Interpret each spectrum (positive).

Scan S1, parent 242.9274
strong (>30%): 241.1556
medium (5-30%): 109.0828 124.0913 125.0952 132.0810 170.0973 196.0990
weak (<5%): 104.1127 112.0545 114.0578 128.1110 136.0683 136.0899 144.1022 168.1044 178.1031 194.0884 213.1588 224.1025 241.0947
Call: No annotation. RT 0.3 min.

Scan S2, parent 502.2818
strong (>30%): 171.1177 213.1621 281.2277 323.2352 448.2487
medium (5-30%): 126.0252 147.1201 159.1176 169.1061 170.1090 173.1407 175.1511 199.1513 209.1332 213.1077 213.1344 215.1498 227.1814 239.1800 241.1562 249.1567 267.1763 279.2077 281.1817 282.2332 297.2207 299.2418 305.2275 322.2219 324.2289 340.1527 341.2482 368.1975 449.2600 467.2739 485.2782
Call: [M+H]+ of C25H43NO7S; best candidate, uncertain: CC(CC(=O)NCCS(=O)(=O)O)C1CCC2C3C(O)CC4CC(O)CCC4(C)C3CC(O)C12C. Class: Steroids and steroid derivatives. RT 3.4 min.
Structure candidates for C25H43NO7S [M+H]+, most likely first: 53% CC(CC(=O)NCCS(=O)(=O)O)C1CCC2C3C(O)CC4CC(O)CCC4(C)C3CC(O)C12C; 7% CC12CCC(O)CC1CC(O)C1C2CC(O)C2(C)C(CCCC(=O)NCCS(=O)(=O)O)CCC12; 40% not listed
Peak formulas, by exact mass: 323.2352 = C23H31O+; 299.2418 = C18H35OS+; 281.2277 = C18H33S+; 239.1800 = C18H23+; 213.1621 = C16H21+; 209.1332 = C16H17+; 199.1513 = C12H23S+; 175.1511 = C10H23S+; 171.1177 = C13H15+; 169.1061 = C10H17S+; 159.1176 = C12H15+; 147.1201 = C8H19S+

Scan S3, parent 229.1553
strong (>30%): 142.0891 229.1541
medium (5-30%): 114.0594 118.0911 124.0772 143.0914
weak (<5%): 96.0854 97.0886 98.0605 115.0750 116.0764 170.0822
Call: Best ion formula, uncertain: C11H21N2O3+. This scan alone may not settle the call. Much of the strong signal is not assigned to this ion. RT 0.4 min.

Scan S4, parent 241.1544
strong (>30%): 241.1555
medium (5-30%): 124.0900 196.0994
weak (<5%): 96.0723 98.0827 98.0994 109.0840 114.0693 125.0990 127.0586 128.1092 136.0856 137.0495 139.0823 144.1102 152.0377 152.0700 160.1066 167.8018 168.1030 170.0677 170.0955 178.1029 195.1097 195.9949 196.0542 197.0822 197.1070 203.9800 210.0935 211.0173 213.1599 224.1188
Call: Ion formula C12H21N2O3+; adduct and structure open. This scan alone may not settle the call. RT 0.4 min.

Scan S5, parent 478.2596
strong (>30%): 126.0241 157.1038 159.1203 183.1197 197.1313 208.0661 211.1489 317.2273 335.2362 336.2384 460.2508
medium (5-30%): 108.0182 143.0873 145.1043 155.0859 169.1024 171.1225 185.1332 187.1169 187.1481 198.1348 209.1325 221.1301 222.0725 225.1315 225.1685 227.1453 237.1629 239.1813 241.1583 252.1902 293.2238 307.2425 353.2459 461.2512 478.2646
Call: Ion C26H40NO5S+, likely [M+H-2H2O]+ of C26H43NO7S; structure open. Class: Steroids and steroid derivatives. RT 3.4 min.
Peak formulas, by exact mass: 478.2646 = C26H40NO5S+ (precursor); 460.2508 = C26H38NO4S+; 353.2459 = C24H33O2+; 335.2362 = C24H31O+; 307.2425 = C23H31+; 241.1583 = C17H21O+; 237.1629 = C18H21+; 225.1685 = C14H25S+; 225.1315 = C13H21OS+; 211.1489 = C16H19+; 209.1325 = C16H17+; 208.0661 = C7H14NO4S+; 197.1313 = C15H17+; 187.1481 = C14H19+; 187.1169 = C10H19OS+; 185.1332 = C14H17+; 183.1197 = C11H19S+; 169.1024 = C13H13+; 159.1203 = C9H19S+; 157.1038 = C9H17S+; 155.0859 = C12H11+; 145.1043 = C8H17S+

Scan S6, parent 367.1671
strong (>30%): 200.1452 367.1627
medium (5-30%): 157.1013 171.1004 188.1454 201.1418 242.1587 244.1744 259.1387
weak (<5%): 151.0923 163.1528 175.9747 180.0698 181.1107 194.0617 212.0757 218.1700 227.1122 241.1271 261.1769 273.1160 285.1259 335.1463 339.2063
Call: Tentative formulas, best first: C18H27N2O4S+, score 0.21. RT 3.0 min.

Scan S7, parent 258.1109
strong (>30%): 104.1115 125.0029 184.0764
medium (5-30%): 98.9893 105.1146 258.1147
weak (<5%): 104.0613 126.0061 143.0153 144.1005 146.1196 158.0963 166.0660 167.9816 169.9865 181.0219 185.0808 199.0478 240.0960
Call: Ion formula C8H21NO6P+; adduct and structure open. This scan alone may not settle the call. Much of the strong signal is not assigned to this ion. RT 0.3 min.

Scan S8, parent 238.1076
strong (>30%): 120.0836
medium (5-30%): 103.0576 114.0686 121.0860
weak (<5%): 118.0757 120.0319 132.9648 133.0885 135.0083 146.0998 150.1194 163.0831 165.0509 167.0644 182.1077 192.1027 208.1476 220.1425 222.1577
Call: Ion formula C12H16NO4+; adduct and structure open. This scan alone may not settle the call. Much of the strong signal is not assigned to this ion. RT 3.0 min.

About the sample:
Source given for the study: animalia
Instrument: maXis
Preparation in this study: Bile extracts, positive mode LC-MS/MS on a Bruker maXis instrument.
Method: positive mode LC-MS/MS, maXis
Material: bile
Study: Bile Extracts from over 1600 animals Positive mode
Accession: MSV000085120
